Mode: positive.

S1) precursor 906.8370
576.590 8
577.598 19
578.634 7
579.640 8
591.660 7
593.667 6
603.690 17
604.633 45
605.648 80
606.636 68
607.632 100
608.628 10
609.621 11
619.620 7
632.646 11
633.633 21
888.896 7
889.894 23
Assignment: Best ion formula, uncertain: C57H110NO6+. What was isolated is the M+2 isotope of that ion. Observed at 1750 s.

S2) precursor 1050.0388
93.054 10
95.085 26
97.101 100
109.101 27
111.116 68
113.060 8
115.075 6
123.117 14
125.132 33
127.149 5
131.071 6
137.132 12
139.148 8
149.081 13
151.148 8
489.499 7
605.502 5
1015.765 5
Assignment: Small ions: 151.148 C11H19+, 149.081 C6H13O4+, 139.148 C10H19+, 137.132 C10H17+, 131.071 C6H11O3+, 125.132 C9H17+, 123.117 C9H15+, 115.075 C6H11O2+, 113.060 C6H9O2+, 111.116 C8H15+, 109.101 C8H13+, 97.101 C7H13+, 95.085 C7H11+, 93.054 C3H9O3+. Observed at 1751 s.

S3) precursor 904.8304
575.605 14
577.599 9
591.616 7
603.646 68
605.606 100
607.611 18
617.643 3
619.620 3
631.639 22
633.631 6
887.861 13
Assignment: Composition C57H110NO6+; not identified further. This scan alone may not settle the call. Observed at 1752 s.

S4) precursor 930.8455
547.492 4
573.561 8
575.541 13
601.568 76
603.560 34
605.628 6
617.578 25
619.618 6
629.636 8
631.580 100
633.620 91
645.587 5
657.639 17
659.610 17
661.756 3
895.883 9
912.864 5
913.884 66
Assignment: Best ion formula, uncertain: C59H112NO6+. Observed at 1752 s.

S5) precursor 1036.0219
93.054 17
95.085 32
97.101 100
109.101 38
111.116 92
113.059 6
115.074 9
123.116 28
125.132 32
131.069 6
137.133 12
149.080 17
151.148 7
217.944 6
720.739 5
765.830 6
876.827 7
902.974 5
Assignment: Small ions: 151.148 C11H19+, 149.080 C6H13O4+, 125.132 C9H17+, 123.116 C9H15+, 111.116 C8H15+, 109.101 C8H13+, 97.101 C7H13+, 95.085 C7H11+, 93.054 C3H9O3+. Observed at 1753 s.

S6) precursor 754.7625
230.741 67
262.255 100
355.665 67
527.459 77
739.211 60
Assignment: Best ion formula, uncertain: C48H100NO4+. This scan alone may not settle the call. Observed at 1754 s.

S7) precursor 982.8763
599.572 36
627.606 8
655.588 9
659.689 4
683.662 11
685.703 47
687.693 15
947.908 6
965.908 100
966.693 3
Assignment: Composition C63H116NO6+; not identified further. This scan alone may not settle the call. Observed at 1754 s.

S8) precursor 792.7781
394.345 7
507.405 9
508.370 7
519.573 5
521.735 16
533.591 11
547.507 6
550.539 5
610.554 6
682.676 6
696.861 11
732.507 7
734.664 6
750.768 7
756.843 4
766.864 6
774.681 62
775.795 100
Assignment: Best ion formula, uncertain: C51H102NO4+. This scan alone may not settle the call. Observed at 1755 s.

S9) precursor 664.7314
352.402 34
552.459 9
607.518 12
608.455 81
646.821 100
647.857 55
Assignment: Likely inorganic or metal-containing ion. This scan alone may not settle the call. (p = 0.78). Observed at 1755 s.

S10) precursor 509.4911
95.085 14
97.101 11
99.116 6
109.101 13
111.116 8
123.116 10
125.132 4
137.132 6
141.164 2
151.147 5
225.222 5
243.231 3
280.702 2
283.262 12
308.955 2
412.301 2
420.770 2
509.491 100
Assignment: Best ion formula, uncertain: C33H65O3+. Possibly formed in the source. (p = 0.66). Observed at 1756 s.
Peaks:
  95.085: C7H11+
  97.101: C7H13+
  99.116: C7H15+
  109.101: C8H13+
  111.116: C8H15+
  123.116: C9H15+
  125.132: C9H17+
  137.132: C10H17+
  141.164: C10H21+
  151.147: C11H19+
  243.231: C15H31O2+
  283.262: C18H35O2+
  509.491: precursor

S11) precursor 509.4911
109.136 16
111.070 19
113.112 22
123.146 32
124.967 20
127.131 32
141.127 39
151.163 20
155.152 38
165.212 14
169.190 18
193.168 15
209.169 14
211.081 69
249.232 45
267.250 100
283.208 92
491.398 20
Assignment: Best ion formula, uncertain: C33H65O3+. This scan alone may not settle the call. Some main peaks are unassigned, so the spectrum may be mixed. Observed at 1756 s.

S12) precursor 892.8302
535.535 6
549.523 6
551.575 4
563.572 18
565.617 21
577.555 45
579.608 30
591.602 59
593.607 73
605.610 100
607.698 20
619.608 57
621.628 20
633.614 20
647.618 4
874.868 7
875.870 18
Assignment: Best ion formula, uncertain: C56H110NO6+. Class: Glycerolipids. (p = 0.80). Observed at 1756 s.
Peaks:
  549.523: C36H69O3+
  577.555: C38H73O3+
  579.608: C39H79O2+

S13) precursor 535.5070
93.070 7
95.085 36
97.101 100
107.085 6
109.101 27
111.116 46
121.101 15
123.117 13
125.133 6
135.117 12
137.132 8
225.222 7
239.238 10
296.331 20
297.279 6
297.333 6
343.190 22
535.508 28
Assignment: Ranked ion formulas (unconfirmed): C35H67O3+ (74% of fragment height). If C35H67O3+: fragments: 297.279 C19H37O2+, 137.132 C10H17+, 135.117 C10H15+, 125.133 C9H17+, 123.117 C9H15+, 121.101 C9H13+, 111.116 C8H15+, 109.101 C8H13+, 107.085 C8H11+, 97.101 C7H13+, 95.085 C7H11+, 93.070 C7H9+. Observed at 1756 s.

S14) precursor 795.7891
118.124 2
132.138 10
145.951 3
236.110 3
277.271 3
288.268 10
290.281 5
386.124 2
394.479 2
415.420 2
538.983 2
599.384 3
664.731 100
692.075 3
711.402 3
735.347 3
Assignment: Best ion formula, uncertain: C50H103N2O4+. This ion alone may not settle the call. (p = 0.66). Observed at 1757 s.
Peaks:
  132.138: C7H18NO+
  288.268: C20H34N+
  664.731: C45H94NO+

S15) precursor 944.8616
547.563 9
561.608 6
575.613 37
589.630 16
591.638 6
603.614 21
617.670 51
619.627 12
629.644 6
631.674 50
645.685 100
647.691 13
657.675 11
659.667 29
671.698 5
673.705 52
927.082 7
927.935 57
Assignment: Best ion formula, uncertain: C60H114NO6+. Observed at 1758 s.

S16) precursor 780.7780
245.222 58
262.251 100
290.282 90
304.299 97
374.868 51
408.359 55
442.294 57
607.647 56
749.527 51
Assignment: Best ion formula, uncertain: C50H102NO4+. This scan alone may not settle the call. Observed at 1758 s.

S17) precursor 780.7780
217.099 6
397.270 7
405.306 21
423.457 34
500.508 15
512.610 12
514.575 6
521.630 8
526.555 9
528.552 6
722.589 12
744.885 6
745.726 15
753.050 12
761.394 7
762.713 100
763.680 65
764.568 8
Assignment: Best ion formula, uncertain: C50H102NO4+. This scan alone may not settle the call. Observed at 1759 s.

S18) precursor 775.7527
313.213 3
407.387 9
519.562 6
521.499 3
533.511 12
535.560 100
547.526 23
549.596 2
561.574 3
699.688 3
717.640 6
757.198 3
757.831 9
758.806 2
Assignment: Best ion formula, uncertain: C51H99O4+. This ion alone may not settle the call. Some main peaks are unassigned, so the spectrum may be mixed. Observed at 1759 s.

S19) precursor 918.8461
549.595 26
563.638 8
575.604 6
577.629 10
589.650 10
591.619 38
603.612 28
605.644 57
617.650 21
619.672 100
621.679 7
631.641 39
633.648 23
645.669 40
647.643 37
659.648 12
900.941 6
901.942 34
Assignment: Composition C58H112NO6+; not identified further. Observed at 1760 s.

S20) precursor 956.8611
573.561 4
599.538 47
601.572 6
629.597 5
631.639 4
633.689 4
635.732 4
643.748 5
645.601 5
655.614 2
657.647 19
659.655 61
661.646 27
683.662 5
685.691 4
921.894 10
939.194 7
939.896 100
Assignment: Composition C61H114NO6+; not identified further. Class: Glycerolipids. (p = 0.91). Observed at 1760 s.
Peaks:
  599.538: C40H71O3+
  645.601: C39H81O6+
  661.646: C44H85O3+

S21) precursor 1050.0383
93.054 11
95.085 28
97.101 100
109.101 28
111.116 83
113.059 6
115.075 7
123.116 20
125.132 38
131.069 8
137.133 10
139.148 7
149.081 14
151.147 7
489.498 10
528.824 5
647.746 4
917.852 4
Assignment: Small ions: 151.147 C11H19+, 139.148 C10H19+, 137.133 C10H17+, 125.132 C9H17+, 123.116 C9H15+, 115.075 C6H11O2+, 113.059 C6H9O2+, 111.116 C8H15+, 109.101 C8H13+, 97.101 C7H13+, 95.085 C7H11+, 93.054 C3H9O3+. Observed at 1760 s.

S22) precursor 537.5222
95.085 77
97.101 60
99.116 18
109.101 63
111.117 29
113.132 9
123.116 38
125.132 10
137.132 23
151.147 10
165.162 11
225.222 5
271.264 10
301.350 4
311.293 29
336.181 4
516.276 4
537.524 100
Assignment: Ranked ion formulas (unconfirmed): C35H69O3+ (71% of fragment height). The first would be C35H68O3 as [M+H]+. If C35H69O3+: fragment formulas: 311.293 C20H39O2+, 151.147 C11H19+, 137.132 C10H17+, 125.132 C9H17+, 123.116 C9H15+, 113.132 C8H17+, 111.117 C8H15+, 109.101 C8H13+, 99.116 C7H15+, 97.101 C7H13+, 95.085 C7H11+. Observed at 1761 s.

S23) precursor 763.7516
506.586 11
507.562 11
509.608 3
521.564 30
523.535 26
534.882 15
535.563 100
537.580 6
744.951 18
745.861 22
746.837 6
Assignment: Best ion formula, uncertain: C50H99O4+. This scan alone may not settle the call. Observed at 1762 s.

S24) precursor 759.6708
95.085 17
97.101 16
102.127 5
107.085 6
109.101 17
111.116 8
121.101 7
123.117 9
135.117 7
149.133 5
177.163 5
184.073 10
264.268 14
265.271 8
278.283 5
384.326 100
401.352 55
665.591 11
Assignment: Small ions: 149.133 C11H17+, 135.117 C10H15+, 123.117 C9H15+, 121.101 C9H13+, 111.116 C8H15+, 109.101 C8H13+, 107.085 C8H11+, 97.101 C7H13+, 95.085 C7H11+. Ranked ion formulas (unconfirmed): C44H92N2O5P+ (93% of fragment height). Observed at 1763 s.

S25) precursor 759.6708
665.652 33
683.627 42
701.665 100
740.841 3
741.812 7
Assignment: Ranked ion formulas (unconfirmed): C44H92N2O5P+ (74% of fragment height). Observed at 1763 s.

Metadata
Source given for the study: soil microbial community
Instrument: LTQ Orbitrap Velos Pro
Study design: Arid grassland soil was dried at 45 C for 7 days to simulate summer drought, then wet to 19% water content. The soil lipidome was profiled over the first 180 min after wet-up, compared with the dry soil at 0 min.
Run details: treatment: dry soil, no rewetting; material: arid grassland soil; time: 0 min after wet-up; method: LC-MS/MS positive mode, reversed-phase lipidomics
Data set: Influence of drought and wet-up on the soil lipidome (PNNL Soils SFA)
